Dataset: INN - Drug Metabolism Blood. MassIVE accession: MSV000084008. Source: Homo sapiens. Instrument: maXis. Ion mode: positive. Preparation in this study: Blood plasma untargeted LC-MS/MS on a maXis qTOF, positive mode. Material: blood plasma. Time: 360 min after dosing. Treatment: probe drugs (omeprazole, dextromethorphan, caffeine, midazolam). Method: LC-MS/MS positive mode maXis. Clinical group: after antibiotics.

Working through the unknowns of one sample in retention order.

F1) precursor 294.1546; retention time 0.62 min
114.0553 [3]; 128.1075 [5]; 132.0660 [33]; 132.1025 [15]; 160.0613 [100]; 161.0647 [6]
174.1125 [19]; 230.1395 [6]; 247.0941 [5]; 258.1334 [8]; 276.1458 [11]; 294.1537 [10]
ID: Ion C12H24NO7+, likely [M+H]+ of C12H23NO7; structure open. Likely class: Carboxylic acids and derivatives.
Fragment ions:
128.1075: C7H14NO+
132.0660: C5H10NO3+
132.1025: C6H14NO2+
160.0613: C6H10NO4+
174.1125: C8H16NO3+
230.1395: C11H20NO4+ loss of CH2O2 + H2O
258.1334: C12H20NO5+ loss of 2 H2O
276.1458: C12H22NO6+ loss of H2O
294.1537: precursor

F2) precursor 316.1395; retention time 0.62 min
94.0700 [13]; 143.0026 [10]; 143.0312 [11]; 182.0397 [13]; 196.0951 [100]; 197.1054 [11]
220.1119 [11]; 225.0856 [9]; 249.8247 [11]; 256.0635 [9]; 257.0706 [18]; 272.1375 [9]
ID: Best ion formula, uncertain: C12H23NNaO7+. This scan alone may not settle the call.
Fragment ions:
143.0312: C4H8NaO4+

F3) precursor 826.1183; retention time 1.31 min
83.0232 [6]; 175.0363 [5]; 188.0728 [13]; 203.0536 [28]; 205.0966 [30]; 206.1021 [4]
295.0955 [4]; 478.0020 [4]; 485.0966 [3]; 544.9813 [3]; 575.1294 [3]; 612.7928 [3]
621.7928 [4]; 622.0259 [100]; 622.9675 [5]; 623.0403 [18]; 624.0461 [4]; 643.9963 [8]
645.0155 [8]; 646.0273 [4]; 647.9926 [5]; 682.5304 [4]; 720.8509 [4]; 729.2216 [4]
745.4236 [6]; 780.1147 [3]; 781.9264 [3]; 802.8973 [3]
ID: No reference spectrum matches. No formula scored well. Losses from the precursor: C8H13NO5 to 623.0403. Fragments with one fitting formula: 83.0232 C3H3N2O+.

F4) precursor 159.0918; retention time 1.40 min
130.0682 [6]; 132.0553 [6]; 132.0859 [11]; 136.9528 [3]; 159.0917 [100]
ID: Best ion formula, uncertain: C10H11N2+.

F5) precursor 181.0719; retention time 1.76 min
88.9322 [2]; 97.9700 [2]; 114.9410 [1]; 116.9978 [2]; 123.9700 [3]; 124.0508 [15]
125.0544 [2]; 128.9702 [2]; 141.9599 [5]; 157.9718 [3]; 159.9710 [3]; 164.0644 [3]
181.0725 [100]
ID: The ion is C7H9N4O2+. This scan alone may not settle the call.

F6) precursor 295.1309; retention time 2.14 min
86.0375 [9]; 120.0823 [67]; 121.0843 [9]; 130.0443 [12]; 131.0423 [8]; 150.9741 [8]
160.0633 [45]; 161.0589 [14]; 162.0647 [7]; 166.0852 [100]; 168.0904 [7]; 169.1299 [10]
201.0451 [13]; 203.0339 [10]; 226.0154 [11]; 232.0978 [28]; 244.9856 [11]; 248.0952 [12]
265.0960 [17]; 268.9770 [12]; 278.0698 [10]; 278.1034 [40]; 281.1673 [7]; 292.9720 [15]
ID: [M+H]+ of C14H18N2O5; best candidate, uncertain: Glutamylphenylalanine, NC(CCC(=O)NC(Cc1ccccc1)C(=O)O)C(=O)O. Likely class: Carboxylic acids and derivatives.
Fragment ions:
120.0823: C8H10N+
161.0589: C10H9O2+
166.0852: C9H12NO2+
203.0339: C11H7O4+ loss of C3H12N2O
232.0978: C13H14NO3+ loss of CH5NO2
278.1034: C14H16NO5+ loss of NH3
Structure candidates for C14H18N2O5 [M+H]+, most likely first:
Glutamylphenylalanine, NC(CCC(=O)NC(Cc1ccccc1)C(=O)O)C(=O)O (0.67)
none of these (0.33)

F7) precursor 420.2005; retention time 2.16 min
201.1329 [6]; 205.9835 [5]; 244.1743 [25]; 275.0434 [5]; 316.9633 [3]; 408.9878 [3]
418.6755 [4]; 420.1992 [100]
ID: Best ion formula, uncertain: C22H30NO7+.

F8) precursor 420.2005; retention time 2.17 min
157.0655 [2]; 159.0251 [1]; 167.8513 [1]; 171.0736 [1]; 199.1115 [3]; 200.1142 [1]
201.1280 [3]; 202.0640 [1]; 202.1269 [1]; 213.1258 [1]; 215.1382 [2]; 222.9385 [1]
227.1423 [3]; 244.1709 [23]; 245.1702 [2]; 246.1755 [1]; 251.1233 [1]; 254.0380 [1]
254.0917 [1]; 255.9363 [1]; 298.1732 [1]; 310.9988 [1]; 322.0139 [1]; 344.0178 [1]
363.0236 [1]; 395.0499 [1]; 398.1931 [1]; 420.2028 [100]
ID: [M+H]+ of C22H29NO7; a weak lead is O=C(O)C1OC(Oc2ccc3c(c2)C24CCCCC2C(C3)NCC4)C(O)C(O)C1O or something close to it. This scan alone may not settle the call.
Fragment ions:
157.0655: C11H9O+
199.1115: C14H15O+
201.1280: C14H17O+
202.0640: C15H8N+
213.1258: C15H17O+
227.1423: C16H19O+
244.1709: C16H22NO+
420.2028: precursor
Structure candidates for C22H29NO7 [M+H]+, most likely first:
O=C(O)C1OC(Oc2ccc3c(c2)C24CCCCC2C(C3)NCC4)C(O)C(O)C1O (0.59)
none of these (0.41)

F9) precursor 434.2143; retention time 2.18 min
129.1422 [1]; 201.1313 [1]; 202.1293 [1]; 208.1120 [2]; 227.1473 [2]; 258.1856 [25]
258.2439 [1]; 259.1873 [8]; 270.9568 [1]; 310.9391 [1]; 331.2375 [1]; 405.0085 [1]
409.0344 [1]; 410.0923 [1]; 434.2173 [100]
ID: Ion C23H32NO7+, likely [M+H]+ of C23H31NO7; structure open.
Fragment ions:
208.1120: C15H14N+
258.1856: C17H24NO+
434.2173: precursor
Structure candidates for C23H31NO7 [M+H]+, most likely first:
dextrorphan O-glucuronide, CN1CCC23CCCCC2C1Cc1ccc(OC2OC(C(=O)O)C(O)C(O)C2O)cc13 (0.49)
none of these (0.51)

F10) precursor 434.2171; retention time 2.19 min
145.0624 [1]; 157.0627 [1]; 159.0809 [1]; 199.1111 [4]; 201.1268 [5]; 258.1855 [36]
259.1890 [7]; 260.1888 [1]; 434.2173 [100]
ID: [M+H]+ of C23H31NO7; a weak lead is dextrorphan O-glucuronide, CN1CCC23CCCCC2C1Cc1ccc(OC2OC(C(=O)O)C(O)C(O)C2O)cc13 or something close to it. Likely class: Morphinans.
Fragment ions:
199.1111: C14H15O+
201.1268: C14H17O+
258.1855: C17H24NO+
434.2173: precursor
Structure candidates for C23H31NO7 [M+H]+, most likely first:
dextrorphan O-glucuronide, CN1CCC23CCCCC2C1Cc1ccc(OC2OC(C(=O)O)C(O)C(O)C2O)cc13 (0.67)
C[N+]1(C2OC(C(=O)[O-])C(O)C(O)C2O)CCC23CCCCC2C1Cc1ccc(O)cc13 (in silico) (0.03)
none of these (0.30)

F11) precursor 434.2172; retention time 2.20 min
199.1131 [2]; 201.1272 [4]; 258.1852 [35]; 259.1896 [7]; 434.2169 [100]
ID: [M+H]+ of C23H31NO7; a weak lead is dextrorphan O-glucuronide, CN1CCC23CCCCC2C1Cc1ccc(OC2OC(C(=O)O)C(O)C(O)C2O)cc13 or something close to it. Likely class: Morphinans.
Fragment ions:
199.1131: C14H15O+
201.1272: C14H17O+
258.1852: C17H24NO+
434.2169: precursor
Structure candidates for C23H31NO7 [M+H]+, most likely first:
dextrorphan O-glucuronide, CN1CCC23CCCCC2C1Cc1ccc(OC2OC(C(=O)O)C(O)C(O)C2O)cc13 (0.68)
C[N+]1(C2OC(C(=O)[O-])C(O)C(O)C2O)CCC23CCCCC2C1Cc1ccc(O)cc13 (in silico) (0.03)
none of these (0.29)

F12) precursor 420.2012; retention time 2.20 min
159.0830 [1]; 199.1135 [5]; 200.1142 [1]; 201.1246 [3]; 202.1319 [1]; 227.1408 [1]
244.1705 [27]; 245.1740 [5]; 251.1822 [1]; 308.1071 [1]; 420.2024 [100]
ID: [M+H]+ of C22H29NO7; a weak lead is O=C(O)C1OC(Oc2ccc3c(c2)C24CCCCC2C(C3)NCC4)C(O)C(O)C1O or something close to it. Likely class: Morphinans.
Fragment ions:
199.1135: C14H15O+
227.1408: C16H19O+
244.1705: C16H22NO+
420.2024: precursor
Structure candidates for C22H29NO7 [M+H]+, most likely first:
O=C(O)C1OC(Oc2ccc3c(c2)C24CCCCC2C(C3)NCC4)C(O)C(O)C1O (0.65)
O=C(O)C1OC(Oc2ccc3c(c2)C24CCNC(CC2)CC4CC3)C(O)C(O)C1O (0.04)
none of these (0.31)

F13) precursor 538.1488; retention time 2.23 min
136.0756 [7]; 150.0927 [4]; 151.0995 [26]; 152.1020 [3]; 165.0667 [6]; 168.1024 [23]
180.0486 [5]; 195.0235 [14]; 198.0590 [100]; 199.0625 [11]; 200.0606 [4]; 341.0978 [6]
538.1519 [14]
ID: Best ion formula, uncertain: C23H28N3O10S+.
Fragment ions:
136.0756: C8H10NO+
165.0667: C8H9N2O2+
168.1024: C9H14NO2+
538.1519: precursor

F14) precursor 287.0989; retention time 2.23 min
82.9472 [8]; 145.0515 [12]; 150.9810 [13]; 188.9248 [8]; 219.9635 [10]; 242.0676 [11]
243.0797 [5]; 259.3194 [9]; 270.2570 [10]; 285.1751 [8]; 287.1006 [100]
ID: Best ion formula, uncertain: C13H16N2NaO4+. This scan alone may not settle the call.

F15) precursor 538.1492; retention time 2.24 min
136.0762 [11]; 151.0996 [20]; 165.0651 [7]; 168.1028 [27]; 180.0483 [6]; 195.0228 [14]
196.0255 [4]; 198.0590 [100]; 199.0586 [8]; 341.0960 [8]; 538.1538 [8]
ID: Best ion formula, uncertain: C23H28N3O10S+.
Fragment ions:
136.0762: C8H10NO+
165.0651: C8H9N2O2+
168.1028: C9H14NO2+
538.1538: precursor

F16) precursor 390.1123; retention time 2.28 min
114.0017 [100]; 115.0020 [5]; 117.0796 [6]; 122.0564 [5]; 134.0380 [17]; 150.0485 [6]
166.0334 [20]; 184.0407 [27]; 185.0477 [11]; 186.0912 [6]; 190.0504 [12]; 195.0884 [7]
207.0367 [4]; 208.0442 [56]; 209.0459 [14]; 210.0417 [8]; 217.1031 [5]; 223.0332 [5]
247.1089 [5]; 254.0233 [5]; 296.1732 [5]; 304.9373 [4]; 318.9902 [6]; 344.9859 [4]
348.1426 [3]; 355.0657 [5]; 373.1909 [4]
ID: [M+H]+ of C18H19N3O5S; probably cefprozil, CC=CC1=C(C(=O)O)N2C(=O)C(NC(=O)C(N)c3ccc(O)cc3)C2SC1 or a near isomer. Likely class: Lactams.
Fragment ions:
114.0017: C4H4NOS+
115.0020: C4H3O4+
134.0380: C3H8N3OS+
166.0334: C8H8NOS+
185.0477: C5H13O5S+
186.0912: C12H12NO+
190.0504: C10H8NO3+
208.0442: C10H10NO2S+
247.1089: C13H15N2O3+
254.0233: C9H8N3O4S+
Structure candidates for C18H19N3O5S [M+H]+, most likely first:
cefprozil, CC=CC1=C(C(=O)O)N2C(=O)C(NC(=O)C(N)c3ccc(O)cc3)C2SC1 (0.85)
CCC1OC(=O)C2=C1CSC1C(NC(=O)C(N)c3ccc(O)cc3)C(=O)N21 (0.03)
none of these (0.12)

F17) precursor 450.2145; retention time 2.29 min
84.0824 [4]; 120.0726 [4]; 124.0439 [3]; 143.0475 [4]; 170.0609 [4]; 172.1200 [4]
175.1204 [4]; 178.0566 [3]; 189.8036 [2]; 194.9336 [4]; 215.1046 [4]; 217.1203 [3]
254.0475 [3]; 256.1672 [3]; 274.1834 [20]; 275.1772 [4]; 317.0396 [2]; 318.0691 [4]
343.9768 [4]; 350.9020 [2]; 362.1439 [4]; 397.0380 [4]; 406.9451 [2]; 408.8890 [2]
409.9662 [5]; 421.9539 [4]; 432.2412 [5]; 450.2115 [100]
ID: Best ion formula, uncertain: C23H32NO8+. This scan alone may not settle the call.

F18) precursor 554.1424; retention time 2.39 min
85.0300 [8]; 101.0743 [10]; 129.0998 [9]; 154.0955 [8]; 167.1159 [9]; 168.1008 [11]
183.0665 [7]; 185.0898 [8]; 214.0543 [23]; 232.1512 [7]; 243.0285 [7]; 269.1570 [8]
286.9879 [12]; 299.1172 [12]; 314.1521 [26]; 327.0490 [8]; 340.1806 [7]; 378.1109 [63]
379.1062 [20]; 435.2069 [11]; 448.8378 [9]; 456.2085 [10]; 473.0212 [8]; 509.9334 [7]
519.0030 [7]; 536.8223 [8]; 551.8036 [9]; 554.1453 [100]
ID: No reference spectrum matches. No formula scored well. Losses from the precursor: C6H8O6 to 378.1109. Fragments with one fitting formula: 85.0300 C4H5O2+.

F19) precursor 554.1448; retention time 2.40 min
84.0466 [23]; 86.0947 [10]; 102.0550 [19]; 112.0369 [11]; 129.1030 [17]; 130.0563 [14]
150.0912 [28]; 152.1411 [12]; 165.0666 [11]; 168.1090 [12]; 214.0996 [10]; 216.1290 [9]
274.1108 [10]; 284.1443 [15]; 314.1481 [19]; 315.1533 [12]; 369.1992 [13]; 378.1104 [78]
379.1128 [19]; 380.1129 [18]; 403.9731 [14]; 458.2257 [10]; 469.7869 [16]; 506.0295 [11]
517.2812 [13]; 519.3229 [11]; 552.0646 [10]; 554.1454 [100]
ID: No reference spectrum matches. No formula scored well. Losses from the precursor: C6H8O6 to 378.1104. Fragments with one fitting formula: 102.0550 C4H8NO2+, 86.0947 C5H12N+.
